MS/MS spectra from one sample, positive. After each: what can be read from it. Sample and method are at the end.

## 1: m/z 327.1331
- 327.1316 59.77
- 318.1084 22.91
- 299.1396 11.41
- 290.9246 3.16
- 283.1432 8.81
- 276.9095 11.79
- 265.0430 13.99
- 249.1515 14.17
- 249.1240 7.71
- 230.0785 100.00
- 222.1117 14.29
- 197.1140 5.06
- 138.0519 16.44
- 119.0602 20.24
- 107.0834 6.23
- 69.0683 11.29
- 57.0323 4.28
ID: Ion C16H20N2NaO4+, likely [M+Na]+ of C16H20N2O4; structure open. A better scan would help confirm this. (p = 0.71). Observed at 3.7 min.
Chance of each structure for C16H20N2O4 [M+Na]+: CC(=O)NC(Cc1ccccc1)C(=O)N1CCCC1C(=O)O, p=0.07; CC(NC(=O)Cc1ccccc1)C(=O)N1CCCC1C(=O)O (in silico), p=0.06; none of these, p=0.87
Assigned peaks: m/z 57.0323 C3H5O+; m/z 119.0602 C7H7N2+; m/z 138.0519 C5H9NNaO2+; m/z 222.1117 C12H16NO3+; m/z 230.0785 C11H13NNaO3+; m/z 327.1316 precursor

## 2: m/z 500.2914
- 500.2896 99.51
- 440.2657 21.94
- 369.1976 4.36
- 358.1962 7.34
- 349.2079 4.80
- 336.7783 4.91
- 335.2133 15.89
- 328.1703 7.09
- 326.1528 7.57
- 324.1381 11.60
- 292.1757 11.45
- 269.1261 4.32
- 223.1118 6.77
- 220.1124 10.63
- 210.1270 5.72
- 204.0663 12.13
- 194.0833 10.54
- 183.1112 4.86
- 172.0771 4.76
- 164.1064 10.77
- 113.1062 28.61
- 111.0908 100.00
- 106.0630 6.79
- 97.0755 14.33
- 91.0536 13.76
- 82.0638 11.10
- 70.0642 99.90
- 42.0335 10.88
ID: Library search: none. No confident formula. Neutral losses: C2H4O2 to 440.2657. By mass alone: 113.1062 C6H13N2+, 111.0908 C6H11N2+, 97.0755 C5H9N2+, 91.0536 C7H7+, 70.0642 C4H8N+, 42.0335 C2H4N+. Often a marker: 70.0642 (proline immonium); isomers are possible. Observed at 3.9 min.

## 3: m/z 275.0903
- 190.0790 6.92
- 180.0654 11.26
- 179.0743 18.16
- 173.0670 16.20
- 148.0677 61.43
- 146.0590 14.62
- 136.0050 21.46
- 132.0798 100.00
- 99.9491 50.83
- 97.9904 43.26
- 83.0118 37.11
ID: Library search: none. No confident formula. By mass alone: 132.0798 C9H10N+, 83.0118 C4H3O2+. Observed at 3.8 min.

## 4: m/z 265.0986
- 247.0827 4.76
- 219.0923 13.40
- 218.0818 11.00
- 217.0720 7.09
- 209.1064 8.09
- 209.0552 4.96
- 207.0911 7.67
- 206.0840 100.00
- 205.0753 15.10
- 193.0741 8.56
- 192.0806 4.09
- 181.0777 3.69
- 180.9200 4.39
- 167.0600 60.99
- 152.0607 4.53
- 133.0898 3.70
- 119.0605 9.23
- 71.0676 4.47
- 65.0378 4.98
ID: Likely Perlolyrine, OCc1ccc(-c2nccc3c2[nH]c2ccccc23)o1 (C16H12N2O2, [M+H]+). (p = 0.75). Observed at 3.8 min.
Chance of each structure for C16H12N2O2 [M+H]+: Perlolyrine, OCc1ccc(-c2nccc3c2[nH]c2ccccc23)o1, p=0.75; [2-(9H-pyrido[3,4-b]indol-1-yl)furan-3-yl]methanol, OCc1ccoc1-c1nccc2c1[nH]c1ccccc12, p=0.03; none of these, p=0.22
Assigned peaks: m/z 65.0378 C5H5+; m/z 119.0605 C7H7N2+; m/z 167.0600 C11H7N2+ from *c1nccc2c1[nH]c1ccccc12; m/z 192.0806 C14H10N+; m/z 193.0741 C13H9N2+; m/z 205.0753 C14H9N2+; m/z 206.0840 C14H10N2+•; m/z 207.0911 C14H11N2+; m/z 209.1064 C14H13N2+; m/z 218.0818 C15H10N2+•; m/z 219.0923 C15H11N2+

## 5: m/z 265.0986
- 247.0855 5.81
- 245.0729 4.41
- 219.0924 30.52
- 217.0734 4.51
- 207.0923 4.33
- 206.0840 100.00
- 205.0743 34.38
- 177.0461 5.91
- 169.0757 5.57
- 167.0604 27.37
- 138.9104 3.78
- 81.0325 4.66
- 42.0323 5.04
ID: Likely Perlolyrine, OCc1ccc(-c2nccc3c2[nH]c2ccccc23)o1 (C16H12N2O2, [M+H]+). (p = 0.75). Observed at 3.7 min.
Chance of each structure for C16H12N2O2 [M+H]+: Perlolyrine, OCc1ccc(-c2nccc3c2[nH]c2ccccc23)o1, p=0.75; [2-(9H-pyrido[3,4-b]indol-1-yl)furan-3-yl]methanol, OCc1ccoc1-c1nccc2c1[nH]c1ccccc12, p=0.03; none of these, p=0.22
Assigned peaks: m/z 81.0325 C5H5O+; m/z 167.0604 C11H7N2+ from *c1nccc2c1[nH]c1ccccc12; m/z 169.0757 C11H9N2+ from *c1nccc2c1[nH]c1ccccc12; m/z 205.0743 C14H9N2+; m/z 206.0840 C14H10N2+•; m/z 207.0923 C14H11N2+; m/z 219.0924 C15H11N2+; m/z 247.0855 C16H11N2O+

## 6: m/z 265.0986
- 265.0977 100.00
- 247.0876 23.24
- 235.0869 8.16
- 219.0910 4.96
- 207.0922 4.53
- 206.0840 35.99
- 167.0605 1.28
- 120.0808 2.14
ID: Likely Perlolyrine, OCc1ccc(-c2nccc3c2[nH]c2ccccc23)o1 (C16H12N2O2, [M+H]+). (p = 0.72). Observed at 3.6 min.
Chance of each structure for C16H12N2O2 [M+H]+: Perlolyrine, OCc1ccc(-c2nccc3c2[nH]c2ccccc23)o1, p=0.72; none of these, p=0.28
Assigned peaks: m/z 206.0840 C14H10N2+•; m/z 207.0922 C14H11N2+; m/z 219.0910 C15H11N2+; m/z 235.0869 C15H11N2O+; m/z 265.0977 precursor

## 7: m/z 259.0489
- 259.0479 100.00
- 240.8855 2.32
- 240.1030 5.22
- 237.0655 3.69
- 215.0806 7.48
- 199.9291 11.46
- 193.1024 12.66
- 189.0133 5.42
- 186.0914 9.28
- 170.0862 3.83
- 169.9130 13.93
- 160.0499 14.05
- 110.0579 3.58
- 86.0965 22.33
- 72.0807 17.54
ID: Ion formula C14H8N2NaO2+; adduct and structure open. This ion alone may not settle the call. Observed at 3.7 min.

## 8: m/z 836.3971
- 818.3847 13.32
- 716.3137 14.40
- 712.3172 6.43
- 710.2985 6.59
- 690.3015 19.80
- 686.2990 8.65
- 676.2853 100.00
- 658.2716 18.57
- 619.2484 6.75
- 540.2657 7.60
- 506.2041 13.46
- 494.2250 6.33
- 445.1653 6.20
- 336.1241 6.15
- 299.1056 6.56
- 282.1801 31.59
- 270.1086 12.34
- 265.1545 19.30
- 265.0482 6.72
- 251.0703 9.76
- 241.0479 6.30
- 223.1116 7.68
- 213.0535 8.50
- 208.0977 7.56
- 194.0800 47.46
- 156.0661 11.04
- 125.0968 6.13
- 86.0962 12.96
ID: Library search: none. No confident formula. By mass alone: 86.0962 C5H12N+. Observed at 3.9 min.

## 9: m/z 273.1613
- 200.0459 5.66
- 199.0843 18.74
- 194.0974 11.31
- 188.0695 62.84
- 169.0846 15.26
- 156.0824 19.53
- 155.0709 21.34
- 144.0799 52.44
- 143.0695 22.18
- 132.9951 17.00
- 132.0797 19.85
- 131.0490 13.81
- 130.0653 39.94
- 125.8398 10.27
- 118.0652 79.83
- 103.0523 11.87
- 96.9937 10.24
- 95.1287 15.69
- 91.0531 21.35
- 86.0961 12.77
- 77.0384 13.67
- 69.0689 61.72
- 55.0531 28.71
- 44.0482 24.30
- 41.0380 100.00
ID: Ion C16H21N2O2+, likely [M+H]+ of C16H20N2O2; structure open. (p = 0.80). Observed at 3.8 min.
Chance of each structure for C16H20N2O2 [M+H]+: CC(C)=CCc1cccc2[nH]cc(CC(N)C(=O)O)c12, p=0.10; R-n-dmat, C=CC(C)(C)n1cc(CC(N)C(=O)O)c2ccccc21, p=0.07; 7-(3-methylbut-2-enyl)-tryptophan, CC(C)=CCc1cccc2c(CC(N)C(=O)O)c[nH]c12, p=0.05; 3-(1H-indol-3-yl)-2-(3-methylbut-2-enylamino)propanoic acid, CC(C)=CCNC(Cc1c[nH]c2ccccc12)C(=O)O, p=0.05; none of these, p=0.73
Assigned peaks: m/z 41.0380 C3H5+; m/z 44.0482 C2H6N+; m/z 55.0531 C4H7+; m/z 69.0689 C5H9+; m/z 77.0384 C6H5+; m/z 86.0961 C5H12N+; m/z 91.0531 C7H7+; m/z 118.0652 C8H8N+; m/z 130.0653 C9H8N+; m/z 131.0490 C9H7O+; m/z 132.0797 C9H10N+; m/z 144.0799 C10H10N+; m/z 188.0695 C11H10NO2+

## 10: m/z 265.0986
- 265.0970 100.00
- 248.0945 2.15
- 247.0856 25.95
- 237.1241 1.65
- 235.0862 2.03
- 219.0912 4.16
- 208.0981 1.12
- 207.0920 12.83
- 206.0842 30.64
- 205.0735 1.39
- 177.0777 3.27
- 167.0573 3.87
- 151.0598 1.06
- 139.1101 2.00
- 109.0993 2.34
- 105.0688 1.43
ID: Likely Perlolyrine, OCc1ccc(-c2nccc3c2[nH]c2ccccc23)o1 (C16H12N2O2, [M+H]+). (p = 0.72). Observed at 3.7 min.
Chance of each structure for C16H12N2O2 [M+H]+: Perlolyrine, OCc1ccc(-c2nccc3c2[nH]c2ccccc23)o1, p=0.72; none of these, p=0.28
Assigned peaks: m/z 105.0688 C8H9+; m/z 206.0842 C14H10N2+•; m/z 207.0920 C14H11N2+; m/z 219.0912 C15H11N2+; m/z 235.0862 C15H11N2O+; m/z 247.0856 C16H11N2O+; m/z 265.0970 precursor

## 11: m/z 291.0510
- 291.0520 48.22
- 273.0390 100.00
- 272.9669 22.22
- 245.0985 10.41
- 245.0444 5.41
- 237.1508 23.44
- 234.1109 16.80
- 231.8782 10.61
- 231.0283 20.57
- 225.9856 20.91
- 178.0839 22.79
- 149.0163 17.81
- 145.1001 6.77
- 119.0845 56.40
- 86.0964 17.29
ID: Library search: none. No confident formula. Neutral losses: H2O to 273.0390, C2H4O2 to 231.0283. By mass alone: 119.0845 C9H11+, 86.0964 C5H12N+. Often a marker: 86.0964 (leucine or isoleucine immonium); isomers are possible. Observed at 3.8 min.

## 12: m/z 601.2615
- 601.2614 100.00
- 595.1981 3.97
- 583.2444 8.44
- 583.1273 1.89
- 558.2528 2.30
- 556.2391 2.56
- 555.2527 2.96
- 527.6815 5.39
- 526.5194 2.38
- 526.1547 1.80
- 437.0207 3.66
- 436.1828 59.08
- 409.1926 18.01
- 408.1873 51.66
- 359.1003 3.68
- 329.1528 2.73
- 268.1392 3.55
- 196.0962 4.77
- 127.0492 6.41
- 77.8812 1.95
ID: Best ion formula, uncertain: C26H38N6NaO9+. (p = 0.66). Observed at 3.8 min.
Assigned peaks: m/z 127.0492 C5H7N2O2+; m/z 196.0962 C10H14NO3+; m/z 555.2527 C25H36N6NaO7+; m/z 556.2391 C25H35N5NaO8+; m/z 583.2444 C26H36N6NaO8+; m/z 601.2614 precursor

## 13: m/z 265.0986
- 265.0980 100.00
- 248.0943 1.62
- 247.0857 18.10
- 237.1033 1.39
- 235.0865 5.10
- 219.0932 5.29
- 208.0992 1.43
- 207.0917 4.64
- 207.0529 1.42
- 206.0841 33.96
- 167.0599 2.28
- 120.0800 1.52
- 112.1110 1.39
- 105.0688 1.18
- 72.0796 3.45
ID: Likely Perlolyrine, OCc1ccc(-c2nccc3c2[nH]c2ccccc23)o1 (C16H12N2O2, [M+H]+). (p = 0.72). Observed at 3.7 min.
Chance of each structure for C16H12N2O2 [M+H]+: Perlolyrine, OCc1ccc(-c2nccc3c2[nH]c2ccccc23)o1, p=0.72; none of these, p=0.28
Assigned peaks: m/z 167.0599 C11H7N2+ from *c1nccc2c1[nH]c1ccccc12; m/z 206.0841 C14H10N2+•; m/z 207.0917 C14H11N2+; m/z 235.0865 C15H11N2O+; m/z 247.0857 C16H11N2O+; m/z 265.0980 precursor

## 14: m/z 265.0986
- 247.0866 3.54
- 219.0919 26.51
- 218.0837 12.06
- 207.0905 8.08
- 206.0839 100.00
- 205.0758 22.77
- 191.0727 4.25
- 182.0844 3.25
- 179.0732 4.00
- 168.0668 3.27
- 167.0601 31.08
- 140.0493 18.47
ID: Likely Perlolyrine, OCc1ccc(-c2nccc3c2[nH]c2ccccc23)o1 (C16H12N2O2, [M+H]+). (p = 0.77). Observed at 3.7 min.
Chance of each structure for C16H12N2O2 [M+H]+: Perlolyrine, OCc1ccc(-c2nccc3c2[nH]c2ccccc23)o1, p=0.77; [2-(9H-pyrido[3,4-b]indol-1-yl)furan-3-yl]methanol, OCc1ccoc1-c1nccc2c1[nH]c1ccccc12, p=0.03; none of these, p=0.20
Assigned peaks: m/z 140.0493 C10H6N+; m/z 167.0601 C11H7N2+ from *c1nccc2c1[nH]c1ccccc12; m/z 205.0758 C14H9N2+; m/z 206.0839 C14H10N2+•; m/z 207.0905 C14H11N2+; m/z 218.0837 C15H10N2+•; m/z 219.0919 C15H11N2+

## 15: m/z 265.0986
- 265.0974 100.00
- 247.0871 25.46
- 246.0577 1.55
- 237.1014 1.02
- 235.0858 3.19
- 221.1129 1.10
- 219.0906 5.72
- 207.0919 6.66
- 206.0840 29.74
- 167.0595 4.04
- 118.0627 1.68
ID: Likely Perlolyrine, OCc1ccc(-c2nccc3c2[nH]c2ccccc23)o1 (C16H12N2O2, [M+H]+). (p = 0.72). Observed at 3.7 min.
Chance of each structure for C16H12N2O2 [M+H]+: Perlolyrine, OCc1ccc(-c2nccc3c2[nH]c2ccccc23)o1, p=0.72; none of these, p=0.28
Assigned peaks: m/z 167.0595 C11H7N2+ from *c1nccc2c1[nH]c1ccccc12; m/z 206.0840 C14H10N2+•; m/z 207.0919 C14H11N2+; m/z 219.0906 C15H11N2+; m/z 235.0858 C15H11N2O+; m/z 247.0871 C16H11N2O+; m/z 265.0974 precursor

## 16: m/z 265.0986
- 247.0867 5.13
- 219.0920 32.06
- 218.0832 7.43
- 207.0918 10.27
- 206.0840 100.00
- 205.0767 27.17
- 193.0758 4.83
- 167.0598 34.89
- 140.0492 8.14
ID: Likely Perlolyrine, OCc1ccc(-c2nccc3c2[nH]c2ccccc23)o1 (C16H12N2O2, [M+H]+). (p = 0.77). Observed at 3.7 min.
Chance of each structure for C16H12N2O2 [M+H]+: Perlolyrine, OCc1ccc(-c2nccc3c2[nH]c2ccccc23)o1, p=0.77; [2-(9H-pyrido[3,4-b]indol-1-yl)furan-3-yl]methanol, OCc1ccoc1-c1nccc2c1[nH]c1ccccc12, p=0.03; none of these, p=0.20
Assigned peaks: m/z 140.0492 C10H6N+; m/z 167.0598 C11H7N2+ from *c1nccc2c1[nH]c1ccccc12; m/z 193.0758 C13H9N2+; m/z 205.0767 C14H9N2+; m/z 206.0840 C14H10N2+•; m/z 207.0918 C14H11N2+; m/z 219.0920 C15H11N2+; m/z 247.0867 C16H11N2O+

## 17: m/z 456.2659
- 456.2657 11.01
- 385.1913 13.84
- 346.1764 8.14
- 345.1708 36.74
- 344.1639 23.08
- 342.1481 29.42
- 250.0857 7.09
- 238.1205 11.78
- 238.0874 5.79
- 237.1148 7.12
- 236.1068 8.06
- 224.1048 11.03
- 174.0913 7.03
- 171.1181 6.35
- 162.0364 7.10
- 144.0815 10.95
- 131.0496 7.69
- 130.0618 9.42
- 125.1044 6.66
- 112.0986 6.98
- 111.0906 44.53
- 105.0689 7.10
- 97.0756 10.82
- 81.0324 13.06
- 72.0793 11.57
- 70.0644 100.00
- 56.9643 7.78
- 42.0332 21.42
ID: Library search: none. Candidate ion formulas, none certain: C29H34N3O2+ (score 0.32, explains 93%). By mass alone: 105.0689 C8H9+, 97.0756 C5H9N2+, 72.0793 C4H10N+, 70.0644 C4H8N+, 42.0332 C2H4N+. Often a marker: 70.0644 (proline immonium); isomers are possible. Observed at 3.9 min.

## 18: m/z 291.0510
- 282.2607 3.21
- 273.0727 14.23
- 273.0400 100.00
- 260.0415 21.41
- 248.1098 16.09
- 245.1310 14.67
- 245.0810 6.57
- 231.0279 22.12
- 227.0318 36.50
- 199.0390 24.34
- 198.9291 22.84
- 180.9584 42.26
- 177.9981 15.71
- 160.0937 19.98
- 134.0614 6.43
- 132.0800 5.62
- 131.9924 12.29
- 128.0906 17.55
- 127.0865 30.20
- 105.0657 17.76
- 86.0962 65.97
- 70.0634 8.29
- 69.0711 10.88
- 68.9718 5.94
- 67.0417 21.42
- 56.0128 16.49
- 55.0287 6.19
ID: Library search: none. No confident formula. Neutral losses: C2H4O2 to 231.0279, CH2O2 + H2O to 227.0318. By mass alone: 132.0800 C9H10N+, 86.0962 C5H12N+, 56.0128 C2H2NO+, 55.0287 C2H3N2+. Often a marker: 86.0962 (leucine or isoleucine immonium); isomers are possible. Observed at 3.8 min.

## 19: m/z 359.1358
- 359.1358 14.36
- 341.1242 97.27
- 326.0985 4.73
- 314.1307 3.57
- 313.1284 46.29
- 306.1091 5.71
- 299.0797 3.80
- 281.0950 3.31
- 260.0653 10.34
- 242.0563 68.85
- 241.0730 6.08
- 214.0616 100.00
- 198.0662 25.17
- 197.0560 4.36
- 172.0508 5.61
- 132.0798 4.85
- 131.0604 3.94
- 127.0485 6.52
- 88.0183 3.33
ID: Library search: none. Candidate ion formulas, none certain: C17H19N4O5+ (score 0.68, explains 91%). The first would be C17H18N4O5 as [M+H]+. If C17H19N4O5+: peaks explained: 341.1242 C17H17N4O4+, 313.1284 C16H17N4O3+, 306.1091 C14H16N3O5+, 260.0653 C12H10N3O4+, 198.0662 C11H8N3O+, 197.0560 C8H9N2O4+, 172.0508 C9H6N3O+, 132.0798 C9H10N+. Neutral losses: H2O to 341.1242, CH2O2 to 313.1284. Observed at 3.7 min.

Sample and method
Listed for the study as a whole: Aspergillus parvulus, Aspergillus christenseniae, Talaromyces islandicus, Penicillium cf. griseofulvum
Acquired on: 6545 Q-TOF LC/MS
Study: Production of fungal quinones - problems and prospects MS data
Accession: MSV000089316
